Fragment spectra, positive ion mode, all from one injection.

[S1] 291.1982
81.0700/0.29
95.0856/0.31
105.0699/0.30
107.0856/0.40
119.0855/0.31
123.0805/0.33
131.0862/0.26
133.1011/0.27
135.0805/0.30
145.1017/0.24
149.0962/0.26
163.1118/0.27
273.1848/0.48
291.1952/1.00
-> Best ion formula, uncertain: C18H27O3+. RT = 276 s.
Peak assignments: 81.0700: C6H9+; 95.0856: C7H11+; 105.0699: C8H9+; 107.0856: C8H11+; 119.0855: C9H11+; 123.0805: C8H11O+; 131.0862: C10H11+; 133.1011: C10H13+; 135.0805: C9H11O+; 145.1017: C11H13+; 149.0962: C10H13O+; 163.1118: C11H15O+; 273.1848: C18H25O2+ (H2O lost); 291.1952: C18H27O3+ precursor

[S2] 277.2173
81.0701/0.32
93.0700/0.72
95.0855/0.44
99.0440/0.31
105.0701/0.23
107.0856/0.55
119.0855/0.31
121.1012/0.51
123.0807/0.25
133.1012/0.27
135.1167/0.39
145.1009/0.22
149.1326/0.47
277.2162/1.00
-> Best ion formula, uncertain: C18H29O2+. This scan alone may not settle the call. RT = 271 s.
Peak assignments: 81.0701: C6H9+; 93.0700: C7H9+; 95.0855: C7H11+; 99.0440: C5H7O2+; 105.0701: C8H9+; 107.0856: C8H11+; 119.0855: C9H11+; 121.1012: C9H13+; 123.0807: C8H11O+; 133.1012: C10H13+; 135.1167: C10H15+; 145.1009: C11H13+; 149.1326: C11H17+; 277.2162: C18H29O2+ precursor

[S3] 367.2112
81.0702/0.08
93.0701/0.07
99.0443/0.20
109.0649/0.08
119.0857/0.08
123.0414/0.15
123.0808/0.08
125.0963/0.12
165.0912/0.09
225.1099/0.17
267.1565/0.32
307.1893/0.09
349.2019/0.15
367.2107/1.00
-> Best ion formula, uncertain: C20H31O6+. This scan alone may not settle the call. RT = 225 s.
Peak assignments: 81.0702: C6H9+; 93.0701: C7H9+; 99.0443: C5H7O2+; 109.0649: C7H9O+; 119.0857: C9H11+; 123.0808: C8H11O+; 125.0963: C8H13O+; 165.0912: C10H13O2+; 307.1893: C18H27O4+ (C2H4O2 lost); 349.2019: C20H29O5+ (H2O lost); 367.2107: C20H31O6+ precursor

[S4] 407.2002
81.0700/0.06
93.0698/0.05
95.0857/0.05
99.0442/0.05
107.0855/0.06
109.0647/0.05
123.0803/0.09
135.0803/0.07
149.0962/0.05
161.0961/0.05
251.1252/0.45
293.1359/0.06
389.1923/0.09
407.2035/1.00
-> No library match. Formula: undetermined. Small ions: 149.0962 C10H13O+, 135.0803 C9H11O+, 123.0803 C8H11O+, 109.0647 C7H9O+, 107.0855 C8H11+, 99.0442 C5H7O2+, 95.0857 C7H11+, 93.0698 C7H9+, 81.0700 C6H9+. RT = 223 s

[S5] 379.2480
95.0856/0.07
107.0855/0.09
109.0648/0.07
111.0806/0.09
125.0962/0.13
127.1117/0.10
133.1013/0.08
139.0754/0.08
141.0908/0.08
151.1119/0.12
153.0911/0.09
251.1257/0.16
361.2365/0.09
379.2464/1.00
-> Ion C22H35O5+, likely [M+H]+ of C22H34O5; structure open. RT = 260 s.
Peak assignments: 95.0856: C7H11+; 107.0855: C8H11+; 109.0648: C7H9O+; 111.0806: C7H11O+; 125.0962: C8H13O+; 127.1117: C8H15O+; 133.1013: C10H13+; 139.0754: C8H11O2+; 141.0908: C8H13O2+; 151.1119: C10H15O+; 153.0911: C9H13O2+; 361.2365: C22H33O4+ (H2O lost); 379.2464: C22H35O5+ precursor

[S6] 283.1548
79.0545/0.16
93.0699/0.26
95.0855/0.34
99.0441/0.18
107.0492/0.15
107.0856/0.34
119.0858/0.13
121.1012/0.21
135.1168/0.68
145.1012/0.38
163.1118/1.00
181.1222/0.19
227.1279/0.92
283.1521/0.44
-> Ion C15H23O5+, likely [M+H]+ of C15H22O5; structure open. RT = 209 s.
Peak assignments: 79.0545: C6H7+; 93.0699: C7H9+; 95.0855: C7H11+; 99.0441: C5H7O2+; 107.0492: C7H7O+; 107.0856: C8H11+; 119.0858: C9H11+; 121.1012: C9H13+; 135.1168: C10H15+; 145.1012: C11H13+; 163.1118: C11H15O+; 181.1222: C11H17O2+; 227.1279: C12H19O4+ (C3H4O lost); 283.1521: C15H23O5+ precursor

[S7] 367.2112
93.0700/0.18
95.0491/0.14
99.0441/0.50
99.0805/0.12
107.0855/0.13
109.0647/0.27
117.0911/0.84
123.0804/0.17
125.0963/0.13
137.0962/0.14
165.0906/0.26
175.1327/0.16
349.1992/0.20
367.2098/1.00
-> Best ion formula, uncertain: C20H31O6+. This scan alone may not settle the call. RT = 218 s.
Peak assignments: 93.0700: C7H9+; 95.0491: C6H7O+; 99.0441: C5H7O2+; 99.0805: C6H11O+; 107.0855: C8H11+; 109.0647: C7H9O+; 117.0911: C6H13O2+; 123.0804: C8H11O+; 125.0963: C8H13O+; 137.0962: C9H13O+; 165.0906: C10H13O2+; 175.1327: C9H19O3+; 367.2098: C20H31O6+ precursor

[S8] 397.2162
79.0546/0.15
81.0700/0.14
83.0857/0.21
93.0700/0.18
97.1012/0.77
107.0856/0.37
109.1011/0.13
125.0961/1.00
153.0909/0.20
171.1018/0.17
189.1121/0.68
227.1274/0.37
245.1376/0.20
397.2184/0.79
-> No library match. Candidate ion formulas, none certain: C20H33N2O4S+, score 0.15. Small ions: 171.1018 C9H15O3+, 125.0961 C8H13O+, 109.1011 C8H13+, 107.0856 C8H11+, 97.1012 C7H13+, 93.0700 C7H9+, 83.0857 C6H11+, 81.0700 C6H9+, 79.0546 C6H7+. RT = 258 s

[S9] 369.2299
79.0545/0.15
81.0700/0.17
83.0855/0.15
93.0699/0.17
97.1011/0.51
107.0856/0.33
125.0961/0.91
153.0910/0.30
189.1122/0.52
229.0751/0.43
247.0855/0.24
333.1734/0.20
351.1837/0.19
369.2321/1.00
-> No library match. Formula: undetermined. Small ions: 125.0961 C8H13O+, 107.0856 C8H11+, 97.1011 C7H13+, 93.0699 C7H9+, 83.0855 C6H11+, 81.0700 C6H9+, 79.0545 C6H7+. RT = 251 s

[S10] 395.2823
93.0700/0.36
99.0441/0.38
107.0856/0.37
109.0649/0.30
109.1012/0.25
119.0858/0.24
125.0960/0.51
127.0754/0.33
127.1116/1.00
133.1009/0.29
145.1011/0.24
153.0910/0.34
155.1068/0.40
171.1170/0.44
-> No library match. Candidate ion formulas, none certain: C20H43O5S+, score 0.31. Small ions: 171.1170 C13H15+, 155.1068 C9H15O2+, 145.1011 C11H13+, 133.1009 C10H13+, 127.1116 C8H15O+, 127.0754 C7H11O2+, 125.0960 C8H13O+, 119.0858 C9H11+, 109.1012 C8H13+, 109.0649 C7H9O+, 107.0856 C8H11+, 99.0441 C5H7O2+, 93.0700 C7H9+. RT = 250 s

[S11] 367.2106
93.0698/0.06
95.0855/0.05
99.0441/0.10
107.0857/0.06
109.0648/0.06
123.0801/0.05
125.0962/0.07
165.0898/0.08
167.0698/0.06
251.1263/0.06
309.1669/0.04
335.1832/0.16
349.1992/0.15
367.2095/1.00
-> Ion formula C20H31O6+; adduct and structure open. This scan alone may not settle the call. RT = 212 s.
Peak assignments: 93.0698: C7H9+; 95.0855: C7H11+; 99.0441: C5H7O2+; 107.0857: C8H11+; 109.0648: C7H9O+; 123.0801: C8H11O+; 125.0962: C8H13O+; 167.0698: C9H11O3+; 367.2095: C20H31O6+ precursor

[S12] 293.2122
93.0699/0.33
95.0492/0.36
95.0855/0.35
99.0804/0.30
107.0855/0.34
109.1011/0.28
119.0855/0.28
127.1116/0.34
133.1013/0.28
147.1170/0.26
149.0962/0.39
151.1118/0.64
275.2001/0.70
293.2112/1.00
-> Ion formula C18H29O3+; adduct and structure open. This scan alone may not settle the call. RT = 271 s.
Peak assignments: 93.0699: C7H9+; 95.0492: C6H7O+; 95.0855: C7H11+; 99.0804: C6H11O+; 107.0855: C8H11+; 109.1011: C8H13+; 119.0855: C9H11+; 127.1116: C8H15O+; 133.1013: C10H13+; 147.1170: C11H15+; 149.0962: C10H13O+; 151.1118: C10H15O+; 275.2001: C18H27O2+ (H2O lost); 293.2112: C18H29O3+ precursor

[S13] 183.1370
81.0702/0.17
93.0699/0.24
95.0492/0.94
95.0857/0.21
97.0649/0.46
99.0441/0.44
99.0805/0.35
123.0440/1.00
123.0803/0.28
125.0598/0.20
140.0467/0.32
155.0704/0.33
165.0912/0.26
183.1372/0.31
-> Ion formula C11H19O2+; adduct and structure open. RT = 194 s.
Peak assignments: 81.0702: C6H9+; 93.0699: C7H9+ (C4H10O2 lost); 95.0492: C6H7O+ (C5H12O lost); 95.0857: C7H11+ (C4H8O2 lost); 97.0649: C6H9O+ (C5H10O lost); 99.0441: C5H7O2+ (C6H12 lost); 99.0805: C6H11O+ (C5H8O lost); 123.0803: C8H11O+ (C3H8O lost); 125.0598: C7H9O2+ (C4H10 lost); 183.1372: C11H19O2+ precursor

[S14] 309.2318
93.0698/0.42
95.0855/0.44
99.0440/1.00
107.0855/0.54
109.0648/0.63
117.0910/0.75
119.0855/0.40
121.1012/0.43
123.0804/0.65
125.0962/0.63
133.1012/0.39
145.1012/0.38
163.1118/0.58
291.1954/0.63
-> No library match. Formula: undetermined. Small ions: 145.1012 C11H13+, 133.1012 C10H13+, 121.1012 C9H13+, 119.0855 C9H11+, 117.0910 C6H13O2+, 109.0648 C7H9O+, 107.0855 C8H11+, 99.0440 C5H7O2+, 95.0855 C7H11+, 93.0698 C7H9+. RT = 198 s

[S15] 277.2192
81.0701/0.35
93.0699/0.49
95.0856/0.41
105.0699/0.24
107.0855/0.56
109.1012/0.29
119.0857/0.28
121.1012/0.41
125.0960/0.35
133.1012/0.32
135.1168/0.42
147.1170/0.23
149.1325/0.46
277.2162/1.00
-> Best ion formula, uncertain: C18H29O2+. RT = 277 s.
Peak assignments: 81.0701: C6H9+; 93.0699: C7H9+; 95.0856: C7H11+; 105.0699: C8H9+; 107.0855: C8H11+; 109.1012: C8H13+; 119.0857: C9H11+; 121.1012: C9H13+; 125.0960: C8H13O+; 133.1012: C10H13+; 135.1168: C10H15+; 147.1170: C11H15+; 149.1325: C11H17+; 277.2162: C18H29O2+ precursor

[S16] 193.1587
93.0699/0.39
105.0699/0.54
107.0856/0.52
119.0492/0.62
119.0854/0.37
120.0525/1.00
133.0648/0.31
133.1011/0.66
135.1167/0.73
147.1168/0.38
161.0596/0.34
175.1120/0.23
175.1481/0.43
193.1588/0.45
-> Ion C13H21O+, likely [M+H]+ of C13H20O; structure open. RT = 253 s.
Peak assignments: 93.0699: C7H9+; 105.0699: C8H9+ (C5H12O lost); 107.0856: C8H11+ (C5H10O lost); 119.0854: C9H11+ (C4H10O lost); 133.1011: C10H13+ (C3H8O lost); 135.1167: C10H15+ (C3H6O lost); 147.1168: C11H15+ (C2H6O lost); 175.1481: C13H19+ (H2O lost); 193.1588: C13H21O+ precursor
Candidates for C13H20O [M+H]+, with the chance of each: CC(=O)CCC1=C(C)C=CCC1(C)C 14%; 3-Carene, 10-(acetylmethyl)-, CC(=O)CCC1=CCC2C(C1)C2(C)C 3%; not listed 83%

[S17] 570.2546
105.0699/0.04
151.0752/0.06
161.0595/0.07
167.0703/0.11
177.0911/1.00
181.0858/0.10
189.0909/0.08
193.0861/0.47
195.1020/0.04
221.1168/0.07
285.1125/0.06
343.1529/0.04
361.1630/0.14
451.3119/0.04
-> [M+NH4]+ of C27H36O12; a weak lead is COc1cc(C2Oc3c(OC)cc(CCCO)cc3C2COC2OC(CO)C(O)C(O)C2O)cc(OC)c1O or something close to it. Likely class: 2-arylbenzofuran flavonoids. RT = 185 s.
Peak assignments: 105.0699: C8H9+; 151.0752: C9H11O2+; 161.0595: C10H9O2+; 167.0703: C9H11O3+; 177.0911: C11H13O2+; 181.0858: C10H13O3+; 189.0909: C12H13O2+; 193.0861: C11H13O3+; 221.1168: C13H17O3+; 285.1125: C17H17O4+
Candidates for C27H36O12 [M+NH4]+, with the chance of each: COc1cc(C2Oc3c(OC)cc(CCCO)cc3C2COC2OC(CO)C(O)C(O)C2O)cc(OC)c1O 25%; not listed 75%

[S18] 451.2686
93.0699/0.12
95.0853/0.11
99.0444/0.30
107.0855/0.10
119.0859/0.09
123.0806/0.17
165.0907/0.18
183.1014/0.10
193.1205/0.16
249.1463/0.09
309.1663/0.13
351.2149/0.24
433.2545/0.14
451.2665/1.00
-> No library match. Formula: undetermined. Small ions: 123.0806 C8H11O+, 119.0859 C9H11+, 107.0855 C8H11+, 99.0444 C5H7O2+, 95.0853 C7H11+, 93.0699 C7H9+. RT = 264 s

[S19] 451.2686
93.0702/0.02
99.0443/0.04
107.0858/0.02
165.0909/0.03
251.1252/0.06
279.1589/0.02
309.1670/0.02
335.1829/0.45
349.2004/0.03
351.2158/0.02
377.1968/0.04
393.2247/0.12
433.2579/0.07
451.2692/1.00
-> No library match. Formula: undetermined. Neutral losses: H2O to 433.2579. Small ions: 107.0858 C8H11+, 99.0443 C5H7O2+. RT = 238 s

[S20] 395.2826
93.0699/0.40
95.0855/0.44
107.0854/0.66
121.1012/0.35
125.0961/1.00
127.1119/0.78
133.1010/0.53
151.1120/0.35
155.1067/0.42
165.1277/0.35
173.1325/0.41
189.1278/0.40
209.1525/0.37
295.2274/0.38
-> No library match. Candidate ion formulas, none certain: C20H43O5S+, score 0.23; C22H40N2O2P+, score 0.10. Small ions: 173.1325 C13H17+, 165.1277 C11H17O+, 155.1067 C9H15O2+, 151.1120 C10H15O+, 133.1010 C10H13+, 127.1119 C8H15O+, 125.0961 C8H13O+, 121.1012 C9H13+, 107.0854 C8H11+, 95.0855 C7H11+, 93.0699 C7H9+. RT = 274 s

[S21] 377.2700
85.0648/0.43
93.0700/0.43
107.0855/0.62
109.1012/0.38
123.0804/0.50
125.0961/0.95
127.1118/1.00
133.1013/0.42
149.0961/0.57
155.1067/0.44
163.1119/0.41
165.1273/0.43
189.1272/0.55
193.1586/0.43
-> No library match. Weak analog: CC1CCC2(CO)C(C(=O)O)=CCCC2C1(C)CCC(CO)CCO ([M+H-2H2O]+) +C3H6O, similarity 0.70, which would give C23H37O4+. Candidate ion formulas, none certain: C23H37O4+, score 0.84. Under C23H37O4+: main product ions: 193.1586 C13H21O+, 189.1272 C13H17O+, 165.1273 C11H17O+, 163.1119 C11H15O+, 155.1067 C9H15O2+, 149.0961 C10H13O+, 133.1013 C10H13+, 127.1118 C8H15O+, 125.0961 C8H13O+, 123.0804 C8H11O+, 109.1012 C8H13+, 107.0855 C8H11+, 93.0700 C7H9+, 85.0648 C5H9O+. RT = 269 s

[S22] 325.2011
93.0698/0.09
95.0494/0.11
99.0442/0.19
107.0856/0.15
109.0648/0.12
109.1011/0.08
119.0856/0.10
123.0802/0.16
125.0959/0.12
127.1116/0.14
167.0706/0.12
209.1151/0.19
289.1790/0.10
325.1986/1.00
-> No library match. Formula: undetermined. Neutral losses: 2 H2O to 289.1790. Small ions: 167.0706 C9H11O3+, 127.1116 C8H15O+, 125.0959 C8H13O+, 123.0802 C8H11O+, 119.0856 C9H11+, 109.1011 C8H13+, 109.0648 C7H9O+, 107.0856 C8H11+, 99.0442 C5H7O2+, 95.0494 C6H7O+, 93.0698 C7H9+. RT = 213 s

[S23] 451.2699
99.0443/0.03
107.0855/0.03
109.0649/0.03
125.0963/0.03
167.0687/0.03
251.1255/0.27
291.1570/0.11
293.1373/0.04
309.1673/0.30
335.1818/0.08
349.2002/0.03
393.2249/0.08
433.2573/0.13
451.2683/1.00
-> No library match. Formula: undetermined. Small ions: 125.0963 C8H13O+, 109.0649 C7H9O+, 107.0855 C8H11+, 99.0443 C5H7O2+. RT = 246 s

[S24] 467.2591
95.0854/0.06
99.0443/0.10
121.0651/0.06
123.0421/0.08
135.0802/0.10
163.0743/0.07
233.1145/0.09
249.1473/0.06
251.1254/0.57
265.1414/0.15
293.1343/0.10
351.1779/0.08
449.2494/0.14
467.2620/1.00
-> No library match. Formula: undetermined. Neutral losses: H2O to 449.2494. Small ions: 135.0802 C9H11O+, 121.0651 C8H9O+, 99.0443 C5H7O2+, 95.0854 C7H11+. RT = 236 s

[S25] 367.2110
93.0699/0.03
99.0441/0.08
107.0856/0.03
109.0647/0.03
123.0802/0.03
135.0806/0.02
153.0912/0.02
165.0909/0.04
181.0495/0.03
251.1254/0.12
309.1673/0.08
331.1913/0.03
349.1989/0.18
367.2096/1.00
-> Likely magnesium adduct ion: MgC16H36O5Cl+. RT = 206 s

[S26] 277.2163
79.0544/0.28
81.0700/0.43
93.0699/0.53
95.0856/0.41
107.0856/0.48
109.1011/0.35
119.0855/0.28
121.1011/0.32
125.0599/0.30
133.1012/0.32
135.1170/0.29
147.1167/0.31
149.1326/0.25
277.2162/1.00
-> Ion formula C18H29O2+; adduct and structure open. This scan alone may not settle the call. RT = 265 s.
Peak assignments: 79.0544: C6H7+; 81.0700: C6H9+; 93.0699: C7H9+; 95.0856: C7H11+; 107.0856: C8H11+; 109.1011: C8H13+; 119.0855: C9H11+; 121.1011: C9H13+; 125.0599: C7H9O2+; 133.1012: C10H13+; 135.1170: C10H15+; 147.1167: C11H15+; 149.1326: C11H17+; 277.2162: C18H29O2+ precursor

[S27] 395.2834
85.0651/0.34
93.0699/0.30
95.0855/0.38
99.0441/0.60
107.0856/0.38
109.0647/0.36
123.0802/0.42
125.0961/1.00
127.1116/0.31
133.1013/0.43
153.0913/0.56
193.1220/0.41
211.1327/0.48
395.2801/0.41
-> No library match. Formula: undetermined. Small ions: 153.0913 C9H13O2+, 133.1013 C10H13+, 127.1116 C8H15O+, 125.0961 C8H13O+, 123.0802 C8H11O+, 109.0647 C7H9O+, 107.0856 C8H11+, 99.0441 C5H7O2+, 95.0855 C7H11+, 93.0699 C7H9+, 85.0651 C5H9O+. RT = 243 s

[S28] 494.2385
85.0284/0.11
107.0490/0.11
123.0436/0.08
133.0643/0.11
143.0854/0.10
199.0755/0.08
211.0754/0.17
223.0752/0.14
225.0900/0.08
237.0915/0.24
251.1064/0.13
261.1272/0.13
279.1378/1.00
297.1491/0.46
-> Ion C25H36NO9+, likely [M+NH4]+ of C25H32O9; structure open. RT = 176 s.
Peak assignments: 85.0284: C4H5O2+; 107.0490: C7H7O+; 123.0436: C7H7O2+; 133.0643: C9H9O+; 143.0854: C11H11+; 199.0755: C13H11O2+; 211.0754: C14H11O2+; 223.0752: C15H11O2+; 237.0915: C16H13O2+; 251.1064: C17H15O2+; 261.1272: C19H17O+; 297.1491: C19H21O3+

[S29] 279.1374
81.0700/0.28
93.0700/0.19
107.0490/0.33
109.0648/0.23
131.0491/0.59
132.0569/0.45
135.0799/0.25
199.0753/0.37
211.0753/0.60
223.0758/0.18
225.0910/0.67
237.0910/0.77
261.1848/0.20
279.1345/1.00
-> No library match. Candidate ion formulas, none certain: C19H19O2+, score 0.75; C11H23N2O4S+, score 0.22. Under C19H19O2+: peaks explained: 237.0910 C16H13O2+, 225.0910 C15H13O2+, 223.0758 C15H11O2+, 211.0753 C14H11O2+, 199.0753 C13H11O2+, 135.0799 C9H11O+, 131.0491 C9H7O+, 109.0648 C7H9O+, 107.0490 C7H7O+, 93.0700 C7H9+, 81.0700 C6H9+. Neutral losses: C3H6 to 237.0910, C4H8 to 223.0758, C5H8 to 211.0753. RT = 200 s

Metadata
Organism listed for the study: Homo sapiens
Instrument: Q Exactive
Study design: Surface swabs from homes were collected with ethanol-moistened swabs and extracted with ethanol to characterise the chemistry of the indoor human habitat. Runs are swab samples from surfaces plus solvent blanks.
Material: surface swab
Setting: house
Extract: ethanol
Data set: Homechem LCMS data
Keywords: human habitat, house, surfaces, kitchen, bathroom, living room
